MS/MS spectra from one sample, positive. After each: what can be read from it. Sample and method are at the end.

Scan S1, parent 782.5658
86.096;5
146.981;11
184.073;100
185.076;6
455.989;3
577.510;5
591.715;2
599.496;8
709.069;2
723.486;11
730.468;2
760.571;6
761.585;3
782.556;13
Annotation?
Tentative composition C42H82NNaO8P+.
Assigned peaks: 782.556 precursor; 599.496 C37H68NaO4+; 146.981 C2H5NaO4P+; 86.096 C5H12N+

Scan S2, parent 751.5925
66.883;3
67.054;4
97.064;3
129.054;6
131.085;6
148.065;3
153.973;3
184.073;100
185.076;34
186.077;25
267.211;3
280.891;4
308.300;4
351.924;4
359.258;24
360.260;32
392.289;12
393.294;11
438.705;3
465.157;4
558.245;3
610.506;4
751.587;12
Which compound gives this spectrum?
No annotation.

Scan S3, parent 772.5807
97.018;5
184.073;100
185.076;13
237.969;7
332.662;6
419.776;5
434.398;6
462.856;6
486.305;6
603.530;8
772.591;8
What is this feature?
Ion C43H83NO8P+, likely [M+H]+ of C43H82NO8P; structure open.
Assigned peaks: 772.591 precursor; 434.398 C28H52NO2+; 184.073 C5H15NO4P+

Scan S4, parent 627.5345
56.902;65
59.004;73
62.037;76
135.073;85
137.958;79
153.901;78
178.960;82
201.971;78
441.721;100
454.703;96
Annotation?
Likely inorganic or metal-containing ion.

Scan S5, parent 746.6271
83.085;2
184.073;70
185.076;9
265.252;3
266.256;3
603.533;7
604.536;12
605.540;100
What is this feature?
Tentatively the lipid SM 37:1;O2 (C42H85N2O6P, [M+H]+). The selected precursor is its M+1 isotope peak.

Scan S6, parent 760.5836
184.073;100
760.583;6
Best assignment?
Ion C42H83NO8P+, likely [M+H]+ of C42H82NO8P; structure open. Likely class: Glycerophospholipids. This scan alone may not settle the call.
Assigned peaks: 760.583 precursor; 184.073 C5H15NO4P+

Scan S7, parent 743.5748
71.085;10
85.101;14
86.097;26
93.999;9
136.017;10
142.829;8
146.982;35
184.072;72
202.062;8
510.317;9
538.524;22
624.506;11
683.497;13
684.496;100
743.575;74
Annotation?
No confident match or formula.

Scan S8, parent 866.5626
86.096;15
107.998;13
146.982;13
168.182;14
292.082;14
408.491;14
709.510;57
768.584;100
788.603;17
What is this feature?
Mass differences fit H3PO4 to 768.584.

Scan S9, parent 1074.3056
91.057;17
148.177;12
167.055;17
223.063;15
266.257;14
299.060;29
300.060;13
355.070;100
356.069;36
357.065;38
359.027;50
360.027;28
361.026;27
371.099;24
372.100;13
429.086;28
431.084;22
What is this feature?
Likely siloxane background ion.

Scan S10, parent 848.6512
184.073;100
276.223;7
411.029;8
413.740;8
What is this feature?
Ion C50H91NO7P+, likely [M+H]+ of C50H90NO7P; structure open.
Assigned peaks: 184.073 C5H15NO4P+

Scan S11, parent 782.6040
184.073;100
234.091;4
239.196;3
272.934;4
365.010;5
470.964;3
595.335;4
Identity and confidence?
Tentative composition C45H85NO7P+. Likely class: Glycerophospholipids.
Assigned peaks: 184.073 C5H15NO4P+

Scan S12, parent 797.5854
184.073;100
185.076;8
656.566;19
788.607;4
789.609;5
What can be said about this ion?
The ion is C45H83NO8P+. The selected precursor is its M+1 isotope peak.

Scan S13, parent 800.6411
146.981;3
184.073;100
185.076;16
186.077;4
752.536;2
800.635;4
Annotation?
Probably PC O-38:3, C46H88NO7P, as [M+H]+. The selected precursor is its M+2 isotope peak.

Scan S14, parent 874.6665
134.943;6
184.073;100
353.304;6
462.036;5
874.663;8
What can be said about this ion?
Ion C52H93NO7P+, likely [M+H]+ of C52H92NO7P; structure open.
Assigned peaks: 874.663 precursor; 353.304 C22H41O3+; 184.073 C5H15NO4P+

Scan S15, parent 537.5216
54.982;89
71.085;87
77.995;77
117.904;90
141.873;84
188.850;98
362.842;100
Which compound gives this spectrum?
Likely inorganic or metal-containing ion.

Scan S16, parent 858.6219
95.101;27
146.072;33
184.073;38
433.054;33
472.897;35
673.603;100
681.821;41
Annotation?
Ion C47H89NO10P+, likely [M+H]+ of C47H88NO10P; structure open. Likely class: Glycerophospholipids.
Assigned peaks: 184.073 C5H15NO4P+

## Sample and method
Species: Homo sapiens
Mass spectrometer: Thermo Q Exactive Orbitrap
Sample: material: prostate cancer cells; genotype: empty vector control; strain: CWR22res; extract: butanol-methanol 1:1; chromatography: Reversed phase; Acquity CSH C18 (100 x 2.1mm, 1.7um); condition: CWR22res_EV
Project: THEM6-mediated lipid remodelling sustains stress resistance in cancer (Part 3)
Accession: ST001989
